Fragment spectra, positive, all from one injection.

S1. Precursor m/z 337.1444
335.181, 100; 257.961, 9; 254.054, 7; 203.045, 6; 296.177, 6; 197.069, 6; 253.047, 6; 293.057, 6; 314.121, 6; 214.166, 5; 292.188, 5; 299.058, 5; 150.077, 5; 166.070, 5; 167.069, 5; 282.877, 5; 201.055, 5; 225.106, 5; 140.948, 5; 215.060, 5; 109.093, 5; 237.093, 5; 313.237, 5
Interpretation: Tentative composition C19H22NaO4+. Another ion of the same compound would help confirm this. It comes off at 3.2 min.

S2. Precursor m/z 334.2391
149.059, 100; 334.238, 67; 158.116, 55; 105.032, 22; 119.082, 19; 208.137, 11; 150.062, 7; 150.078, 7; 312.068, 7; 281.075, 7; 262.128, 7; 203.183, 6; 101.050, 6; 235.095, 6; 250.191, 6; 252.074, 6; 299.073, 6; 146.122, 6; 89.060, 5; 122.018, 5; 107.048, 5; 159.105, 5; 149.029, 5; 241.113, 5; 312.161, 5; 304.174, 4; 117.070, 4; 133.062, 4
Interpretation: Tentative composition C20H32NO3+. It comes off at 3.2 min.
Annotated peaks: 334.238 C20H32NO3+ (precursor); 158.116 C8H16NO2+; 149.059 C9H9O2+; 117.070 C9H9+; 107.048 C7H7O+; 105.032 C7H5O+

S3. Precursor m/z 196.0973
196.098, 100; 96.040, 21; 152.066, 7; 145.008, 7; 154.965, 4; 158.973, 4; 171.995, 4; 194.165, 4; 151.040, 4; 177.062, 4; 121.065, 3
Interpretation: Mass differences fit C2H7N to 151.040, C2H5NO2 to 121.065. It comes off at 0.4 min.

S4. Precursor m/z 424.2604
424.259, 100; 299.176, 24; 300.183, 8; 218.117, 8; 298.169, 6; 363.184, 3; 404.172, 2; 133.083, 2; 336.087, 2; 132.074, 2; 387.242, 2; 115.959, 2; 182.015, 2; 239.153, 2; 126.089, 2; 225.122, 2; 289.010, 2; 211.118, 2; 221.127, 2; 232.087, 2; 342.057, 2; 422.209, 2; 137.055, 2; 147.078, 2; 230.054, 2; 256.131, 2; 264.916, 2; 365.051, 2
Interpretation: Tentative formulas, best first: C25H34N3O3+ (68% of fragment height). It comes off at 3.1 min.

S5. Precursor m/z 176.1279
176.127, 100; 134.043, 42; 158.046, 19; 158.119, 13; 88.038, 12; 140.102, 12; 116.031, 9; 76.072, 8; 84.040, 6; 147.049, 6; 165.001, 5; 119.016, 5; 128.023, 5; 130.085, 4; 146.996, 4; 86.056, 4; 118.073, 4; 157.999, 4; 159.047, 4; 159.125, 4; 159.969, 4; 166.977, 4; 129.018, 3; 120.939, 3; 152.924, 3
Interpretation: Tentative composition C8H18NO3+. It comes off at 0.3 min.

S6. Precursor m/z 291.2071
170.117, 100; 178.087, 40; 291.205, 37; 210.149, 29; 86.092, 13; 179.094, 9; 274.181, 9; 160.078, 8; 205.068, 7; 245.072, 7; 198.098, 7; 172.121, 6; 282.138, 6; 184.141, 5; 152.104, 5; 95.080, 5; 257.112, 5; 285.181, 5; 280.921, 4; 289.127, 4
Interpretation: Tentative formulas, best first: C17H27N2O2+ (47% of fragment height). The first would be C17H26N2O2 as [M+H]+. Under C17H27N2O2+: fragments: 274.181 C17H24NO2+, 210.149 C12H20NO2+, 178.087 C10H12NO2+, 170.117 C9H16NO2+. It comes off at 2.8 min.

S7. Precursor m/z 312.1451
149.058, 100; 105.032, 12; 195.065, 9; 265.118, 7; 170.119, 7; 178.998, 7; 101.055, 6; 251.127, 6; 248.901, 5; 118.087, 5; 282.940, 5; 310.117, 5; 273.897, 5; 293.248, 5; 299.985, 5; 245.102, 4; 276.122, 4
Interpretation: Tentative formulas, best first: C15H22NO6+ (52% of fragment height). Fragments with one fitting formula: 118.087 C5H12NO2+. It comes off at 1.9 min.

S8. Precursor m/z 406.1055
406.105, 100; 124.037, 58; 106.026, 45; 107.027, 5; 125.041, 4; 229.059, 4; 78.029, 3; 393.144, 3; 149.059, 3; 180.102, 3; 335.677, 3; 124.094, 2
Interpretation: Tentative formulas, best first: C16H19F3N3O4S+ (86% of fragment height); C18H20N3O6S+ (79% of fragment height). The first would be C16H18F3N3O4S as [M+H]+. It comes off at 3.3 min.

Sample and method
Sample origin: Homo sapiens
Acquired on: maXis
This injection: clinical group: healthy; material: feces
Project: DrugMetabolism
Tags: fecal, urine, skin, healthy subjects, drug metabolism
